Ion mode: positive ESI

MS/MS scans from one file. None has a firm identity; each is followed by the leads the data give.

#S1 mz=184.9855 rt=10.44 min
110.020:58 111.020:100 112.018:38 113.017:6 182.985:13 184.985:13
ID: Likely inorganic or metal-containing ion. This scan alone may not settle the call. Confidence 0.78.

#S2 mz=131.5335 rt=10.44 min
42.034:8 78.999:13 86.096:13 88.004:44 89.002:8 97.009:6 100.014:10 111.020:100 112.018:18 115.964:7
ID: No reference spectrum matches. Formula: undetermined.

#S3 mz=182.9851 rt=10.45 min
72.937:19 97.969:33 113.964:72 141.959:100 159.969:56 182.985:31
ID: Likely inorganic or metal-containing ion. Confidence 0.65.

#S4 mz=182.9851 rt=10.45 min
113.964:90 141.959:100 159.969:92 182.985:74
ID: Likely inorganic or metal-containing ion. Confidence 0.80.

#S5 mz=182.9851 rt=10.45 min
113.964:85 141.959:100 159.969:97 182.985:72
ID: Likely inorganic or metal-containing ion. Confidence 0.80.

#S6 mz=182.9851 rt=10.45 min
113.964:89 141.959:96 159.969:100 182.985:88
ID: Likely inorganic or metal-containing ion. Confidence 0.80.

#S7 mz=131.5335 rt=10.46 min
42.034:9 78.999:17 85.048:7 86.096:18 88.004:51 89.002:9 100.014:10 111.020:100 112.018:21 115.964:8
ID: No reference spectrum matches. Formula: undetermined.

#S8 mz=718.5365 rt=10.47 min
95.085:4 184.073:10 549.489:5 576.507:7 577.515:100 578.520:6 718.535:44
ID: Ion formula C39H77NO8P+; adduct and structure open.
